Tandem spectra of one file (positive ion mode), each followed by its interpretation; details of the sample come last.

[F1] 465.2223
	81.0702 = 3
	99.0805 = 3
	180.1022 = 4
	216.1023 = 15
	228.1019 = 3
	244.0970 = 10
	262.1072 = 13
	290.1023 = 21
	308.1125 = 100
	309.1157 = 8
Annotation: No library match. Candidate ion formulas, none certain: C23H33N2O8+, score 0.22. Elutes at 234 s.

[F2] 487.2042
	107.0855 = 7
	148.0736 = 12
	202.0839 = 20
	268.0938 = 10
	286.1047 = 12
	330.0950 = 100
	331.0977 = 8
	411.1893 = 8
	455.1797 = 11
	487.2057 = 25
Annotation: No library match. Formula: undetermined. Neutral losses: CH4O to 455.1797. Fragments with one fitting formula: 107.0855 C8H11+. Elutes at 235 s.

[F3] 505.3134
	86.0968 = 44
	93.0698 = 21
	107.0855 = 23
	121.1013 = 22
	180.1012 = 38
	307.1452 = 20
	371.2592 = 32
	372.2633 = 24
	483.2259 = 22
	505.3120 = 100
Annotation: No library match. Formula: undetermined. Fragments with one fitting formula: 121.1013 C9H13+, 107.0855 C8H11+, 93.0698 C7H9+, 86.0968 C5H12N+. Elutes at 235 s.

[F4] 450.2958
	81.0701 = 17 "C6H9+"
	95.0855 = 10 "C7H11+"
	99.0807 = 12 "C6H11O+"
	109.1015 = 12 "C8H13+"
	110.0714 = 49 "C5H8N3+"
	156.0769 = 19 "C6H10N3O2+"
	253.1945 = 12 "C19H25+"
	271.2059 = 19 "C19H27O+"
	404.2920 = 23 "C23H38N3O3+"
	450.2952 = 100 "C24H40N3O5+ (precursor)"
Annotation: Best ion formula, uncertain: C24H40N3O5+. Elutes at 236 s.

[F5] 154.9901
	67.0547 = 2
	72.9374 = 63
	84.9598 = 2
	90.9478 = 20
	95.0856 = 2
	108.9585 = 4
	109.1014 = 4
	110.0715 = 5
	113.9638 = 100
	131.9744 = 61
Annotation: Reads as inorganic or metal-containing ion. Elutes at 237 s.

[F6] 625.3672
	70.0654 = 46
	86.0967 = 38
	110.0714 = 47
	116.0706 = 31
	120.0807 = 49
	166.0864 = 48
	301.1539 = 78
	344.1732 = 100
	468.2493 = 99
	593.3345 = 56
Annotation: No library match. Formula: undetermined. Fragments with one fitting formula: 120.0807 C8H10N+, 116.0706 C5H10NO2+, 86.0967 C5H12N+, 70.0654 C4H8N+. Elutes at 237 s.

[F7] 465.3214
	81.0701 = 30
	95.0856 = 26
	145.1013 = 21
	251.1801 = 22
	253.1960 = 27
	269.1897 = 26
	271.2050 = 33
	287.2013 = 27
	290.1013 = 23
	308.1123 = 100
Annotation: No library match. Formula: undetermined. Fragments with one fitting formula: 145.1013 C11H13+, 95.0856 C7H11+, 81.0701 C6H9+. Elutes at 238 s.

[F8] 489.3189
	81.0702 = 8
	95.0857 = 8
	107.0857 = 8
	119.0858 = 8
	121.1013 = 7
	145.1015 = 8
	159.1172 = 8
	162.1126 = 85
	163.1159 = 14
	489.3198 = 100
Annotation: Likely formula C27H46O6 ([M+Na]+, ion C27H46NaO6+). Elutes at 238 s.

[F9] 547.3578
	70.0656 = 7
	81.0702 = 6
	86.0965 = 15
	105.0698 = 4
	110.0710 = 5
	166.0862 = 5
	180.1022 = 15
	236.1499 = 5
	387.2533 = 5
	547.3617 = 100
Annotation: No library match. Formula: undetermined. Fragments with one fitting formula: 110.0710 C5H8N3+, 105.0698 C8H9+, 86.0965 C5H12N+, 81.0702 C6H9+, 70.0656 C4H8N+. Elutes at 238 s.

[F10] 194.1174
	58.0656 = 19 "C3H8N+"
	89.0598 = 4
	107.0491 = 3 "C7H7O+"
	109.9586 = 1
	135.0441 = 55 "C8H7O2+"
	136.0479 = 1
	142.9779 = 1
	170.9730 = 1
	173.0362 = 1
	194.1177 = 100 "C11H16NO2+ (precursor)"
Annotation: Tentatively (4-carboxyphenyl)methyl-trimethylazanium, C[N+](C)(C)Cc1ccc(C(=O)O)cc1 (C11H16NO2, [M]+). Elutes at 239 s.
Possible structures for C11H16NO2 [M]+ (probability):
  0.57 (4-carboxyphenyl)methyl-trimethylazanium, C[N+](C)(C)Cc1ccc(C(=O)O)cc1
  0.06 (3-carboxyphenyl)methyl-trimethylazanium, C[N+](C)(C)Cc1cccc(C(=O)O)c1
  0.37 none of these

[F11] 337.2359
	55.0548 = 45 "C4H7+"
	81.0701 = 34 "C6H9+"
	83.0855 = 47 "C6H11+"
	95.0858 = 38 "C7H11+"
	107.0856 = 29 "C8H11+"
	109.1015 = 32 "C8H13+"
	121.1015 = 32 "C9H13+"
	124.0757 = 83
	126.0915 = 100
	337.2361 = 31 "C20H33O4+ (precursor)"
Annotation: Ion formula C20H33O4+; adduct and structure open. Elutes at 240 s.

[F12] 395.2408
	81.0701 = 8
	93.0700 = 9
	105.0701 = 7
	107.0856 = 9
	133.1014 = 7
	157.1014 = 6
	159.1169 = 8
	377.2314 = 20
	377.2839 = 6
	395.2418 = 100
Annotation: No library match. Formula: undetermined. Neutral losses: H2O to 377.2314. Fragments with one fitting formula: 159.1169 C12H15+, 157.1014 C12H13+, 133.1014 C10H13+, 107.0856 C8H11+, 105.0701 C8H9+, 93.0700 C7H9+, 81.0701 C6H9+. Elutes at 240 s.

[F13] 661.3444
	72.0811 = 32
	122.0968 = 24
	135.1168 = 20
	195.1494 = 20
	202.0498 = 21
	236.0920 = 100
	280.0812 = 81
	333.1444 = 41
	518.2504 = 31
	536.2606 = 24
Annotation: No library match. Formula: undetermined. Fragments with one fitting formula: 135.1168 C10H15+, 122.0968 C8H12N+, 72.0811 C4H10N+. Elutes at 241 s.

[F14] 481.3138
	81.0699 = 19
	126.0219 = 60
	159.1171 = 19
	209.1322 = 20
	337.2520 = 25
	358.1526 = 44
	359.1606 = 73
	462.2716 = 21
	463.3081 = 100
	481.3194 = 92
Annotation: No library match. Formula: undetermined. Fragments with one fitting formula: 159.1171 C12H15+, 81.0699 C6H9+. Elutes at 242 s.

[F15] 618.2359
	86.0967 = 18 "C5H12N+"
	148.0040 = 100
	148.0739 = 15 "C7H11NNaO+"
	180.1022 = 13 "C10H14NO2+"
	190.0842 = 14 "C9H13NNaO2+"
	202.0841 = 34 "C10H13NNaO2+"
	395.2555 = 37
	484.2501 = 18
	502.2612 = 20
	520.2708 = 29 "C26H43NNaO6S+"
Annotation: Tentatively 3-Sulfocholyltaurine, CC(CCC(=O)NCCS(=O)(=O)O)C1CCC2C3C(O)CC4CC(OS(=O)(=O)O)CCC4(C)C3CC(O)C12C or a related isomer (C26H45NO10S2, [M+Na]+). Likely class: Steroids and steroid derivatives. Elutes at 242 s.
Possible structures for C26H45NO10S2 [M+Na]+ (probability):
  0.13 3-Sulfocholyltaurine, CC(CCC(=O)NCCS(=O)(=O)O)C1CCC2C3C(O)CC4CC(OS(=O)(=O)O)CCC4(C)C3CC(O)C12C
  0.09 CC(CCC(=O)NCCS(=O)(=O)O)C1CCC2C3C(OS(=O)(=O)O)CC4CC(O)CCC4(C)C3CC(O)C12C
  0.07 CC(CCC(=O)NCCS(=O)(=O)O)C1CCC2C3C(OS(=O)(=O)O)C(O)C4CC(O)CCC4(C)C3CCC12C
  0.71 none of these

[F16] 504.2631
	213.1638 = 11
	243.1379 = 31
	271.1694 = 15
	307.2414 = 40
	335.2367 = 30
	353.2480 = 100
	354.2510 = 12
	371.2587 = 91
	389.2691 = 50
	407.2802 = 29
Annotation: Likely formula C24H38O8S ([M+NH4]+, ion C24H42NO8S+). Elutes at 243 s.

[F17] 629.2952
	132.0421 = 14 "C6H7NNaO+"
	180.1018 = 10 "C10H14NO2+"
	202.0840 = 55 "C10H13NNaO2+"
	204.0632 = 26 "C9H11NNaO3+"
	205.0711 = 9
	206.0787 = 8 "C9H13NNaO3+"
	325.1519 = 19
	327.1313 = 100
	328.1337 = 8
	629.2948 = 8 "C33H42N4NaO7+ (precursor)"
Annotation: Likely formula C33H42N4O7 ([M+Na]+, ion C33H42N4NaO7+). Likely class: Tetrapyrroles and derivatives. Elutes at 243 s.

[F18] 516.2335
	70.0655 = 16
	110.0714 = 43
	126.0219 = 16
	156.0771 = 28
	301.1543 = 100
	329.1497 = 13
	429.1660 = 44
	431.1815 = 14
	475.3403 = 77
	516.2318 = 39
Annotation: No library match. Formula: undetermined. Fragments with one fitting formula: 70.0655 C4H8N+. Elutes at 243 s.

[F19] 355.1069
	81.0701 = 13 "C6H9+"
	95.0857 = 10 "C7H11+"
	107.0857 = 11 "C8H11+"
	109.1013 = 11 "C8H13+"
	243.0873 = 19 "C12H11N4O2+"
	244.0955 = 19 "C12H12N4O2+•"
	257.1026 = 16 "C13H13N4O2+"
	259.1187 = 97 "C13H15N4O2+"
	293.2111 = 11
	305.0699 = 100 "C13H13N4O3S+"
Annotation: Likely formula C14H18N4O5S ([M+H]+, ion C14H19N4O5S+). Elutes at 244 s.

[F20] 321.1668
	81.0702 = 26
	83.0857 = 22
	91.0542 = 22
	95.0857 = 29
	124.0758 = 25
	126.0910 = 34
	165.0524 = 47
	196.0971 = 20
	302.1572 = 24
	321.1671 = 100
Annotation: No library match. Formula: undetermined. Fragments with one fitting formula: 95.0857 C7H11+, 91.0542 C7H7+, 83.0857 C6H11+, 81.0702 C6H9+. Elutes at 244 s.

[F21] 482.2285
	124.0758 = 6 "C7H10NO+"
	152.0705 = 6 "C8H10NO2+"
	271.1440 = 12 "C16H19N2O2+"
	299.1385 = 14 "C17H19N2O3+"
	330.1573 = 24 "C18H22N2O4+•"
	331.1644 = 21 "C18H23N2O4+"
	358.1527 = 61 "C19H22N2O5+•"
	359.1603 = 100 "C19H23N2O5+"
	360.1641 = 10
	482.2289 = 21 "C26H32N3O6+ (precursor)"
Annotation: Likely formula C26H31N3O6 ([M+H]+, ion C26H32N3O6+). Likely class: Tetrapyrroles and derivatives. Elutes at 245 s.

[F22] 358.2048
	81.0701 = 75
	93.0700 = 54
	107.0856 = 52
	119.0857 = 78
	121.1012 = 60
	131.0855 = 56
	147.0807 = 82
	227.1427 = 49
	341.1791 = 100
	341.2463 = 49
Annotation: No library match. Candidate ion formulas, none certain: C18H32NO4S+, score 0.90; C21H29ClN3+, score 0.10. Under C18H32NO4S+: fragment formulas: 341.1791 C18H29O4S+, 227.1427 C16H19O+, 147.0807 C10H11O+, 131.0855 C10H11+, 121.1012 C9H13+, 119.0857 C9H11+, 107.0856 C8H11+, 93.0700 C7H9+, 81.0701 C6H9+. Neutral losses: NH3 to 341.1791. Elutes at 245 s.

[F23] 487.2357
	119.0856 = 16 "C9H11+"
	145.1011 = 22 "C11H13+"
	147.1172 = 21 "C11H15+"
	197.1320 = 16 "C15H17+"
	243.1380 = 56 "C16H19O2+"
	307.2416 = 52 "C23H31+"
	335.2373 = 22
	353.2479 = 100
	371.2580 = 35
	389.2684 = 16 "C24H37O4+"
Annotation: Likely formula C24H38O8S ([M+H]+, ion C24H39O8S+). Likely class: Steroids and steroid derivatives. Elutes at 245 s.

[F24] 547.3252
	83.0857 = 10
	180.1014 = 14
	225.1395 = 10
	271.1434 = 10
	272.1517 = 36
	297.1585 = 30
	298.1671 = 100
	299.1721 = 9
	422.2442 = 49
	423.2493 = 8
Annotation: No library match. Formula: undetermined. Fragments with one fitting formula: 83.0857 C6H11+. Elutes at 245 s.

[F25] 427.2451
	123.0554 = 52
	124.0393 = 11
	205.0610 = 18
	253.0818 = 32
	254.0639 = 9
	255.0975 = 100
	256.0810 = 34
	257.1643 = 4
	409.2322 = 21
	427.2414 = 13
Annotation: Best ion formula, uncertain: C24H36NaO5+. This spectrum alone may not be enough to confirm it. Elutes at 245 s.

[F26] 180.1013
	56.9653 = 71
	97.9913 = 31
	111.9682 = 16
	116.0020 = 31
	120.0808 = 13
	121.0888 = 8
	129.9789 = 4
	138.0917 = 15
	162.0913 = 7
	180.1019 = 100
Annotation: Best ion formula, uncertain: C10H14NO2+. This scan alone may not settle the call. Some main peaks are unassigned, so the spectrum may be mixed. Elutes at 247 s.

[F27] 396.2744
	81.0700 = 11 "C6H9+"
	95.0855 = 11 "C7H11+"
	169.1012 = 12 "C13H13+"
	243.1375 = 26
	251.1795 = 100 "C19H23+"
	269.1899 = 19 "C19H25O+"
	272.1279 = 52
	325.2159 = 57 "C22H29O2+"
	343.2272 = 34 "C22H31O3+"
	361.2372 = 12 "C22H33O4+"
Annotation: Likely formula C22H34O5 ([M+NH4]+, ion C22H38NO5+). Likely class: Steroids and steroid derivatives. Elutes at 248 s.

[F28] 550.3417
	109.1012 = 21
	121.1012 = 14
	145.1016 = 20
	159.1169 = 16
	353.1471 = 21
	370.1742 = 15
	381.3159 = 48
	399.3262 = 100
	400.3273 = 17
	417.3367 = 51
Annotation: Likely formula C27H48O8S ([M+NH4]+, ion C27H52NO8S+). Elutes at 248 s.

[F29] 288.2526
	69.0703 = 15 "C5H9+"
	81.0700 = 10 "C6H9+"
	83.0858 = 11 "C6H11+"
	95.0855 = 12 "C7H11+"
	97.1015 = 11 "C7H13+"
	109.1014 = 9 "C8H13+"
	252.2322 = 72 "C16H30NO+"
	270.2426 = 100 "C16H32NO2+"
	271.2464 = 10
	288.2528 = 54 "C16H34NO3+ (precursor)"
Annotation: Tentatively the lipid SPB 16:1;O3 (C16H33NO3, [M+H]+). Elutes at 248 s.

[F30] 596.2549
	126.0221 = 71 "C2H8NO3S+"
	180.1019 = 20 "C10H14NO2+"
	208.0646 = 21 "C7H14NO4S+"
	209.1324 = 24 "C16H17+"
	227.1427 = 23 "C16H19O+"
	319.2419 = 41 "C24H31+"
	337.2520 = 67 "C24H33O+"
	345.1814 = 46
	462.2675 = 100 "C22H40NO9+"
	470.2664 = 22
Annotation: Tentatively 3-Sulfocholyltaurine, CC(CCC(=O)NCCS(=O)(=O)O)C1CCC2C3C(O)CC4CC(OS(=O)(=O)O)CCC4(C)C3CC(O)C12C or a related isomer (C26H45NO10S2, [M+H]+). Likely class: Steroids and steroid derivatives. Elutes at 248 s.
Possible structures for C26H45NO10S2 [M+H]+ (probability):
  0.14 3-Sulfocholyltaurine, CC(CCC(=O)NCCS(=O)(=O)O)C1CCC2C3C(O)CC4CC(OS(=O)(=O)O)CCC4(C)C3CC(O)C12C
  0.06 CC(CCC(=O)NCCS(=O)(=O)O)C1CCC2C3C(OS(=O)(=O)O)CC4CC(O)CCC4(C)C3CC(O)C12C
  0.03 CC(CCC(=O)NCCS(=O)(=O)O)C1CCC2C3C(OS(=O)(=O)O)C(O)C4CC(O)CCC4(C)C3CCC12C
  0.77 none of these

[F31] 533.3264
	126.0219 = 35 "C2H8NO3S+"
	142.9386 = 39
	208.0636 = 15 "C7H14NO4S+"
	209.1324 = 15
	227.1426 = 12 "C16H19O+"
	319.2411 = 28
	337.2519 = 47
	401.3057 = 15
	462.2673 = 100 "C26H40NO4S+"
	480.2768 = 17 "C26H42NO5S+"
Annotation: Likely Taurocholic acid, CC(CCC(=O)NCCS(=O)(=O)O)C1CCC2C3C(O)CC4CC(O)CCC4(C)C3CC(O)C12C or a close isomer (C26H45NO7S, [M+NH4]+). Elutes at 249 s.

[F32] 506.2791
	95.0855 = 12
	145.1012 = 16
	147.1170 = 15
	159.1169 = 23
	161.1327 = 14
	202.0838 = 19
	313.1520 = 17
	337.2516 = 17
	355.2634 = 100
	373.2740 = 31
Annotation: Ion formula C24H44NO8S+; adduct and structure open. Elutes at 249 s.

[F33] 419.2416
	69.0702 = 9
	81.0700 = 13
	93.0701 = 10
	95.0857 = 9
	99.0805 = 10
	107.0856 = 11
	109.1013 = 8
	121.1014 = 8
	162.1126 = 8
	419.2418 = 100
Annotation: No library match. Formula: undetermined. Fragments with one fitting formula: 121.1014 C9H13+, 109.1013 C8H13+, 107.0856 C8H11+, 95.0857 C7H11+, 93.0701 C7H9+, 81.0700 C6H9+, 69.0702 C5H9+. Elutes at 250 s.

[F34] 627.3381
	126.0913 = 16 "C7H12NO+"
	166.0868 = 13 "C9H12NO2+"
	180.1022 = 26 "C10H14NO2+"
	299.1386 = 12 "C17H19N2O3+"
	301.1530 = 13
	359.1602 = 22 "C19H23N2O5+"
	377.1709 = 100 "C19H25N2O6+"
	466.2347 = 33 "C26H32N3O5+"
	484.2448 = 17 "C26H34N3O6+"
	502.2549 = 47 "C26H36N3O7+"
Annotation: Likely formula C33H46N4O8 ([M+H]+, ion C33H47N4O8+). Likely class: Tetrapyrroles and derivatives. Elutes at 250 s.
